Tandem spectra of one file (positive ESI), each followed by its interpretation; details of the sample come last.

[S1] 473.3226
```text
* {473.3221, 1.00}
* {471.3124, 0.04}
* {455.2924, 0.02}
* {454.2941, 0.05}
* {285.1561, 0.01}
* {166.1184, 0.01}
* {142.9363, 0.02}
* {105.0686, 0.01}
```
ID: Ion formula probably C27H46NaO5+. Another ion of the same compound would help confirm this. Observed at 297 s.

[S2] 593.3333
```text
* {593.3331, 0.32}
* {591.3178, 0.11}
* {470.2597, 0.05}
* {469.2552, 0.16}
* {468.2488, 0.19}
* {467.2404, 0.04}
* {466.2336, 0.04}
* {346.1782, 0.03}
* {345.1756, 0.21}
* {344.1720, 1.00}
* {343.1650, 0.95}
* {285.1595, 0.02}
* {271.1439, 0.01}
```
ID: Likely formula C33H44N4O6 ([M+H]+, ion C33H45N4O6+). Likely class: Tetrapyrroles and derivatives. Observed at 244 s.
Possible structures for C33H44N4O6 [M+H]+ (probability): CCC1=C(C)C(=O)NC1CC1=NC(=Cc2[nH]c(CC3NC(=O)C(CC)C3C)c(C)c2CCC(=O)O)C(CCC(=O)O)=C1C (in silico) (0.12); CCC=C(C)C(Cc1[nH]c(C=C2N=C(CC3NC(=O)C(C)=C3CC)C(C)=C2CCC(=O)O)c(CCC(=O)O)c1C)NC=O (0.04); something else (0.84)
Peaks: m/z 344.1720 C22H22N3O+; m/z 466.2336 C31H32NO3+ (loss of C2H13N3O3); m/z 468.2488 C31H34NO3+ (loss of C2H11N3O3); m/z 469.2552 C28H37O6+ (loss of C5H8N4); m/z 593.3331 precursor

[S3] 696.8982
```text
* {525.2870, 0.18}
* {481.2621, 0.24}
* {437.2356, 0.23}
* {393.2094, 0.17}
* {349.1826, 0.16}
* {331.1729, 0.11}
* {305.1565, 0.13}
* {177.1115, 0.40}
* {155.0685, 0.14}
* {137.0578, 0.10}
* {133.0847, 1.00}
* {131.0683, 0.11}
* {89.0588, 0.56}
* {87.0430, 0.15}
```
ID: Small ions: 133.0847 C6H13O3+, 89.0588 C4H9O2+, 87.0430 C4H7O2+. Commonly read as 133.0847 (polyethylene glycol unit), 89.0588 (polyethylene glycol unit), though other structures fit. Observed at 238 s.

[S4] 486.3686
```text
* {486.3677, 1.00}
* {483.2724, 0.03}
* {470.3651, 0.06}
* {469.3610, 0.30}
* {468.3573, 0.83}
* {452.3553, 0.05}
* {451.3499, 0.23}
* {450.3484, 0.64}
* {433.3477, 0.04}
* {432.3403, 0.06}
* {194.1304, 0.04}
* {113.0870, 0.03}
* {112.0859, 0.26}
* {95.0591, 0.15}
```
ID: Small ions: 112.0859 C5H10N3+, 95.0591 C5H7N2+. Observed at 287 s.

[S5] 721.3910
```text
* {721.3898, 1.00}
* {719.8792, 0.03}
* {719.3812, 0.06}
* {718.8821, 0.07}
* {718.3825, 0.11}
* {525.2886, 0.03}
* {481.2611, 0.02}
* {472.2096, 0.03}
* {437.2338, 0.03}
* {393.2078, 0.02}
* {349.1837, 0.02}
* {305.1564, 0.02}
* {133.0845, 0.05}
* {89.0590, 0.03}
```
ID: Ion formula probably C43H53N4O6+. This scan alone may not settle the call. Observed at 237 s.

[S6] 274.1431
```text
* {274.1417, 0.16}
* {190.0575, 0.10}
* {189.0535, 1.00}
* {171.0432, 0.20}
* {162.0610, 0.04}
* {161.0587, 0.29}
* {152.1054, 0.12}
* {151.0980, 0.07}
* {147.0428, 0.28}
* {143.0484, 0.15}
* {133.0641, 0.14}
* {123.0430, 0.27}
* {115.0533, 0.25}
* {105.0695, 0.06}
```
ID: [M+H]+ of C16H19NO3; best candidate, uncertain: O=C(C=CC=Cc1ccc(O)c(O)c1)N1CCCCC1. Observed at 257 s.
Possible structures for C16H19NO3 [M+H]+ (probability): O=C(C=CC=Cc1ccc(O)c(O)c1)N1CCCCC1 (0.65); O=C(C=CC=Cc1cccc(O)c1O)N1CCCCC1 (in silico) (0.03); something else (0.32)
Peaks: m/z 105.0695 C8H9+ (loss of C8H11NO3); m/z 115.0533 C9H7+ (loss of C7H13NO3); m/z 123.0430 C7H7O2+ (loss of C9H13NO); m/z 133.0641 C9H9O+ (loss of C7H11NO2); m/z 143.0484 C10H7O+ (loss of C6H13NO2); m/z 147.0428 C9H7O2+ (loss of C7H13NO); m/z 152.1054 C9H14NO+ (loss of C7H6O2); m/z 161.0587 C10H9O2+ (loss of C6H11NO); m/z 171.0432 C11H7O2+ (loss of C5H13NO); m/z 189.0535 C11H9O3+ (loss of C5H11N); m/z 274.1417 precursor

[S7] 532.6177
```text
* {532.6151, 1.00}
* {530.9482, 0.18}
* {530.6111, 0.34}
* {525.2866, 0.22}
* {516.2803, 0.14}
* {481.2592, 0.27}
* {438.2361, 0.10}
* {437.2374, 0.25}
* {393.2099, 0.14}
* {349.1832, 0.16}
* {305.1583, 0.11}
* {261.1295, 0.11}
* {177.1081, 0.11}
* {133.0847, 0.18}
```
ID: Small ions: 133.0847 C6H13O3+. Commonly read as 133.0847 (polyethylene glycol unit), though other structures fit. Observed at 245 s.

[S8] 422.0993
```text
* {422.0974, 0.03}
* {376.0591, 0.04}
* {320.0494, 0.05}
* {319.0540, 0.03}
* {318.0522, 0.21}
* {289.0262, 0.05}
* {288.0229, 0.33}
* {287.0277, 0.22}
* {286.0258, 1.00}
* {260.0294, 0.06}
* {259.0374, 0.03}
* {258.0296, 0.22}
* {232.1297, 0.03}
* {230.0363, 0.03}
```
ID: Likely O-Des[2-aminoethyl]-O-carboxymethyl dehydroamlodipine, CCOC(=O)c1c(COCC(=O)O)nc(C)c(C(=O)OC)c1-c1ccccc1Cl (C20H20ClNO7, [M+H]+). Observed at 298 s.

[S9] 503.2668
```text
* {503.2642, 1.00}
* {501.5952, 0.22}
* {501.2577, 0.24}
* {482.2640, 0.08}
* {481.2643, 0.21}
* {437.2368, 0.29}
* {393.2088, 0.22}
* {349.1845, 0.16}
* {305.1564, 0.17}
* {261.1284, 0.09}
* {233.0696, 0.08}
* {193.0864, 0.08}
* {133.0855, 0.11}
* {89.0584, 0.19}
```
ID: Small ions: 133.0855 C6H13O3+, 89.0584 C4H9O2+. Commonly read as 133.0855 (polyethylene glycol unit), 89.0584 (polyethylene glycol unit), though other structures fit. Observed at 241 s.

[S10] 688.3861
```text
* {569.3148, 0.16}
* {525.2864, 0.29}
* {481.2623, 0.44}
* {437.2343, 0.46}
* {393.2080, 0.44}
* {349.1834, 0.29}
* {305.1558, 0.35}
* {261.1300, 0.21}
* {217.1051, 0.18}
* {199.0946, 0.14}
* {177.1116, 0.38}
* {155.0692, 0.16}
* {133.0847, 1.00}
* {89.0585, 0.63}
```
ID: Small ions: 155.0692 C8H11O3+, 133.0847 C6H13O3+, 89.0585 C4H9O2+. Commonly read as 133.0847 (polyethylene glycol unit), 89.0585 (polyethylene glycol unit), though other structures fit. Observed at 237 s.

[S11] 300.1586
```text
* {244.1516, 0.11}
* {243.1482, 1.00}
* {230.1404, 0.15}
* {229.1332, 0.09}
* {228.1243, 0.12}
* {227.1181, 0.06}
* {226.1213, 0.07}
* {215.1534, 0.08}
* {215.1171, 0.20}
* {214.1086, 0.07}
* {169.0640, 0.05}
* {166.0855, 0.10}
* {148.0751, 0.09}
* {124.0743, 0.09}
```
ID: Composition C18H22NO3+; not identified further. This scan alone may not settle the call. Some main peaks are unassigned, so the spectrum may be mixed. Observed at 286 s.

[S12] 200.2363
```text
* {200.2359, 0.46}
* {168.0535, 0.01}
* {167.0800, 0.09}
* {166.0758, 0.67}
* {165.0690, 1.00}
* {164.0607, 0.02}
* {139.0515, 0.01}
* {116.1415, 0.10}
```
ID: Composition C13H30N+; not identified further. This scan alone may not settle the call. Some main peaks are unassigned, so the spectrum may be mixed. Observed at 272 s.

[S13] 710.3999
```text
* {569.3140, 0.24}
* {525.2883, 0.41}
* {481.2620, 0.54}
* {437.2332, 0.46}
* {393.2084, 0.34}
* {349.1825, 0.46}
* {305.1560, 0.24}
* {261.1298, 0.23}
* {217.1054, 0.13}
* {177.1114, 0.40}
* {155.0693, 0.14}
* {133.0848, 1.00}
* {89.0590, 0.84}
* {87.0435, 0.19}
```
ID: Formula candidates: C37H57N3NaO9+, score 0.20. Small ions: 155.0693 C8H11O3+, 133.0848 C6H13O3+, 89.0590 C4H9O2+, 87.0435 C4H7O2+. Commonly read as 133.0848 (polyethylene glycol unit), 89.0590 (polyethylene glycol unit), though other structures fit. Observed at 240 s.

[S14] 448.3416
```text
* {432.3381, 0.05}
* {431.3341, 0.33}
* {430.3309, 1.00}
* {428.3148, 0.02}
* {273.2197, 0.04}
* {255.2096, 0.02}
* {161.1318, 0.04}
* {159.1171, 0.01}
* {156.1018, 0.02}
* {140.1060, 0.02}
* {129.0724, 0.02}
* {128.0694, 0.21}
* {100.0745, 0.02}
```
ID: Composition C27H46NO4+; not identified further. Observed at 254 s.

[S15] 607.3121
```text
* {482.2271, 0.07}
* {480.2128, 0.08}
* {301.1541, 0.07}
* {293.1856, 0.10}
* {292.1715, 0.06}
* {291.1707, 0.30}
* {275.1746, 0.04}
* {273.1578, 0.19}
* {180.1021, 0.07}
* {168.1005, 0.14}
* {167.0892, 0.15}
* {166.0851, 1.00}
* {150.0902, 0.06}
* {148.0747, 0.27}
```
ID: Ion formula probably C33H43N4O7+. Likely class: Tetrapyrroles and derivatives. Observed at 282 s.
Peaks: m/z 148.0747 C9H10NO+; m/z 150.0902 C9H12NO+; m/z 166.0851 C9H12NO2+; m/z 168.1005 C9H14NO2+; m/z 273.1578 C16H21N2O2+; m/z 291.1707 C19H21N3+•; m/z 293.1856 C19H23N3+•; m/z 480.2128 C31H30NO4+ (loss of C2H13N3O3); m/z 482.2271 C31H32NO4+ (loss of C2H11N3O3)

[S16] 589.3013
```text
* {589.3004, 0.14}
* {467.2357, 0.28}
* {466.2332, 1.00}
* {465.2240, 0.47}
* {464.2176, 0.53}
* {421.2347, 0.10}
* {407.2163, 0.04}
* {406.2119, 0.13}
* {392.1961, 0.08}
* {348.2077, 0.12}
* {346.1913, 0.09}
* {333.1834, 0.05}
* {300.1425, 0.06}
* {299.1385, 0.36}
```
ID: Likely formula C33H40N4O6 ([M+H]+, ion C33H41N4O6+). Observed at 275 s.
Possible structures for C33H40N4O6 [M+H]+ (probability): CC=C1C(=CC2=NC(=Cc3[nH]c(CC4NC(=O)C(CC)=C4C)c(C)c3CCC(=O)O)C(CCC(=O)O)=C2C)NC(=O)C1C (in silico) (0.13); something else (0.87)
Peaks: m/z 299.1385 C20H17N3+•; m/z 333.1834 C23H25O2+; m/z 464.2176 C31H30NO3+ (loss of C2H11N3O3); m/z 465.2240 C28H33O6+ (loss of C5H8N4); m/z 466.2332 C31H32NO3+ (loss of C2H9N3O3); m/z 589.3004 precursor

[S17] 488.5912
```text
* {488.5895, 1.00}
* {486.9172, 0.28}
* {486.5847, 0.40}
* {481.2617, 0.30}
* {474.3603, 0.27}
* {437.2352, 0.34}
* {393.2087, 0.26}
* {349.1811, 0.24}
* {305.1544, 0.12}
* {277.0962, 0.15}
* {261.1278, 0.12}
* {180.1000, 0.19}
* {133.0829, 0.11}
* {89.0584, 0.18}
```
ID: Small ions: 89.0584 C4H9O2+. Commonly read as 89.0584 (polyethylene glycol unit), though other structures fit. Observed at 240 s.

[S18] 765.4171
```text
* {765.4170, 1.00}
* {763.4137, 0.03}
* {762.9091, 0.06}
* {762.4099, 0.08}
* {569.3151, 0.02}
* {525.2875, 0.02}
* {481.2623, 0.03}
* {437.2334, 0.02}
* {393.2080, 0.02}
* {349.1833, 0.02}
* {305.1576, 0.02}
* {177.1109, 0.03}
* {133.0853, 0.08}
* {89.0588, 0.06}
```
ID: Small ions: 133.0853 C6H13O3+, 89.0588 C4H9O2+. Commonly read as 133.0853 (polyethylene glycol unit), 89.0588 (polyethylene glycol unit), though other structures fit. Observed at 244 s.

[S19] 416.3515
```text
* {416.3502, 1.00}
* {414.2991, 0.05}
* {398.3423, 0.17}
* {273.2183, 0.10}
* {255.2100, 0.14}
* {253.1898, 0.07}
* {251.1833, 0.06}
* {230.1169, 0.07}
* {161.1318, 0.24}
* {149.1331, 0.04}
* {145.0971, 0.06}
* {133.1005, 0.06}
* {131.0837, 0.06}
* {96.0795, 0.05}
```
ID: [M+H]+ of C27H45NO2; probably Tomatidine, CC1CCC2(NC1)OC1CC3C4CCC5CC(O)CCC5(C)C4CCC3(C)C1C2C or a near isomer. Observed at 301 s.

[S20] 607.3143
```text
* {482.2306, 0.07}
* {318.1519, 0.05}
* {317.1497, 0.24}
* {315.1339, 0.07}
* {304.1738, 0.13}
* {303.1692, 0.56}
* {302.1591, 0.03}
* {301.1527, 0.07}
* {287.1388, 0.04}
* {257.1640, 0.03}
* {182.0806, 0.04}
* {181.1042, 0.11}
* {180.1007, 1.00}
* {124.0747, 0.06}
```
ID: Likely formula C33H42N4O7 ([M+H]+, ion C33H43N4O7+). Likely class: Tetrapyrroles and derivatives. Observed at 259 s.
Peaks: m/z 124.0747 C7H10NO+; m/z 180.1007 C10H14NO2+; m/z 301.1527 C17H21N2O3+; m/z 303.1692 C17H23N2O3+; m/z 482.2306 C31H32NO4+ (loss of C2H11N3O3)

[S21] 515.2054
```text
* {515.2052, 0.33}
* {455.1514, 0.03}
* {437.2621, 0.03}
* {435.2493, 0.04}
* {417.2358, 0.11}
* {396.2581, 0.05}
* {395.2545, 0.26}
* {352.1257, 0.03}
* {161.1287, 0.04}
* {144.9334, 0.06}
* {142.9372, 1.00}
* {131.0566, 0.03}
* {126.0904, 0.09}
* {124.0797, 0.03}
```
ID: Ion formula probably C29H33ClN2NaO3+. Another ion of the same compound would help confirm this. Some main peaks are unassigned, so the spectrum may be mixed. Observed at 281 s.

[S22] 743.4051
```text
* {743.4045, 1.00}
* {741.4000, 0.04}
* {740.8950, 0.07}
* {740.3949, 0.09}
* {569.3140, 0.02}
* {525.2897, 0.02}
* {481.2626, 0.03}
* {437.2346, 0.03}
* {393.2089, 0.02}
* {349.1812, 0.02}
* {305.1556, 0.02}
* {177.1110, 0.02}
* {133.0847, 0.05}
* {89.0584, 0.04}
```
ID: Small ions: 133.0847 C6H13O3+, 89.0584 C4H9O2+. Commonly read as 133.0847 (polyethylene glycol unit), 89.0584 (polyethylene glycol unit), though other structures fit. Observed at 241 s.

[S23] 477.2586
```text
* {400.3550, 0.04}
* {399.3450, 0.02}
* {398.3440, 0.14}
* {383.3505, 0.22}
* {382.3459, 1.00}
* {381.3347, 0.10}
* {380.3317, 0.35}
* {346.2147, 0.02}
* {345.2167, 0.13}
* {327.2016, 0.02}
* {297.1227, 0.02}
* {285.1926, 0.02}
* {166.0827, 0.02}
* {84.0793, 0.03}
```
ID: Ion formula probably C25H37N2O7+. This scan alone may not settle the call. Some main peaks are unassigned, so the spectrum may be mixed. Observed at 268 s.

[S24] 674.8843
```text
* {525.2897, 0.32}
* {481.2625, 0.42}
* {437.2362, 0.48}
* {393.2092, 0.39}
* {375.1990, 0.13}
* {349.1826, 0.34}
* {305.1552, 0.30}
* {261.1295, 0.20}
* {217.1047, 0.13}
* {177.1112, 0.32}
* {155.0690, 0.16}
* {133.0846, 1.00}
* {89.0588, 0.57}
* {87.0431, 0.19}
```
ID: Small ions: 155.0690 C8H11O3+, 133.0846 C6H13O3+, 89.0588 C4H9O2+, 87.0431 C4H7O2+. Commonly read as 133.0846 (polyethylene glycol unit), 89.0588 (polyethylene glycol unit), though other structures fit. Observed at 235 s.

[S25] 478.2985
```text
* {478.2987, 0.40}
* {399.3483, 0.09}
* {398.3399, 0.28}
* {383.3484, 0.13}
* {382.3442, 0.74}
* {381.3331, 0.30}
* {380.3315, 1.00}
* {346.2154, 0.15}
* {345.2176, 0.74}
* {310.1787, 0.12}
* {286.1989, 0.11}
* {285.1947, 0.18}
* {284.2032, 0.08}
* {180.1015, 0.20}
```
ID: Ion formula probably C27H44NO4S+. This scan alone may not settle the call. Observed at 266 s.
Peaks: m/z 284.2032 C16H30NOS+ (loss of C11H14O3); m/z 286.1989 C15H28NO4+ (loss of C12H16S); m/z 345.2176 C25H29O+ (loss of C2H15NO3S); m/z 382.3442 C27H44N+ (loss of O4S); m/z 398.3399 C27H44NO+ (loss of SO3); m/z 478.2987 precursor

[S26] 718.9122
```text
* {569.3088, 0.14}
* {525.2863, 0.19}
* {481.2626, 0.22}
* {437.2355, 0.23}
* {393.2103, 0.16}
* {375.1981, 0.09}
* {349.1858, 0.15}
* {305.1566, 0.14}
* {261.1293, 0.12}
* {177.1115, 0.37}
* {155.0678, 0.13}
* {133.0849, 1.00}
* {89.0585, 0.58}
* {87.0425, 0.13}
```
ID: Small ions: 133.0849 C6H13O3+, 89.0585 C4H9O2+. Commonly read as 133.0849 (polyethylene glycol unit), 89.0585 (polyethylene glycol unit), though other structures fit. Observed at 240 s.

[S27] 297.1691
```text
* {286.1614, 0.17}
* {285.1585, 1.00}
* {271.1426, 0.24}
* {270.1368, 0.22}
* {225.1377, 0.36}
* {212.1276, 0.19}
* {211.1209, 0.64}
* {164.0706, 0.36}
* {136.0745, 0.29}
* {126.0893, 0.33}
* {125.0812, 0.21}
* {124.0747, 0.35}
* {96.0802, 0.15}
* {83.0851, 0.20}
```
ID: Small ions: 136.0745 C8H10NO+, 125.0812 C5H9N4+, 124.0747 C7H10NO+, 96.0802 C6H10N+, 83.0851 C6H11+. Commonly read as 136.0745 (tyrosine immonium), though other structures fit. Observed at 245 s.

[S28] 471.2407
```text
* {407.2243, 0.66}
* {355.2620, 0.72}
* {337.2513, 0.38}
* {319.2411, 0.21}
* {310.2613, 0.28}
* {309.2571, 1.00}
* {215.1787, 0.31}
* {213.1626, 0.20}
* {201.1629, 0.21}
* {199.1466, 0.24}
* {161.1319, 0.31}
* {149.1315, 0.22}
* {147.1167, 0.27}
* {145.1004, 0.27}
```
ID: Likely formula C24H38O7S ([M+H]+, ion C24H39O7S+). Observed at 279 s.

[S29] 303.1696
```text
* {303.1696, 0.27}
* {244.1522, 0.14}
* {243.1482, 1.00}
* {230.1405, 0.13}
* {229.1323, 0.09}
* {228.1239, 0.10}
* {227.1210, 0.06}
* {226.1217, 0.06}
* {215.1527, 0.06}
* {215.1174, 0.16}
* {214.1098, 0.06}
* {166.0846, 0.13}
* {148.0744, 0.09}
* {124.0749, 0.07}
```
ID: Tentatively CCC1=C(C)C(=O)NC1=Cc1[nH]c(C)c(CCC(=O)O)c1C or a related isomer (C17H22N2O3, [M+H]+). Likely class: Tetrapyrroles and derivatives. Observed at 283 s.
Possible structures for C17H22N2O3 [M+H]+ (probability): CCC1=C(C)C(=O)NC1=Cc1[nH]c(C)c(CCC(=O)O)c1C (0.10); CCC1=C(CC)C(=Cc2[nH]cc(CCC(=O)O)c2C)NC1=O (0.04); CCC1=C(C)C(=O)NC1=Cc1cc(C)c(CCCC(=O)O)[nH]1 (0.03); something else (0.83)
Peaks: m/z 124.0749 C7H10NO+ (loss of C10H13NO2); m/z 148.0744 C9H10NO+ (loss of C8H13NO2); m/z 166.0846 C9H12NO2+ (loss of C8H11NO); m/z 215.1527 C14H19N2+ (loss of C3H4O3); m/z 226.1217 C15H16NO+ (loss of C2H7NO2); m/z 228.1239 C14H16N2O+•; m/z 229.1323 C14H17N2O+ (loss of C3H6O2); m/z 230.1405 C14H18N2O+•; m/z 243.1482 C15H19N2O+ (loss of C2H4O2); m/z 303.1696 precursor

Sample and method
Organism: Homo sapiens
Acquired on: maXis
Study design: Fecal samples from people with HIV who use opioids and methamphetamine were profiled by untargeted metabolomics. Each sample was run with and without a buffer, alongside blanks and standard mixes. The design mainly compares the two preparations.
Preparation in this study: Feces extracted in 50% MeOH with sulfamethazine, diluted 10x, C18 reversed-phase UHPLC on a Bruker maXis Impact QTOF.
Material: feces
Method: C18 RP-UHPLC, Bruker maXis Impact
Extract: 50% methanol
Clinical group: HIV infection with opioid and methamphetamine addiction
Treatment: no buffer
Data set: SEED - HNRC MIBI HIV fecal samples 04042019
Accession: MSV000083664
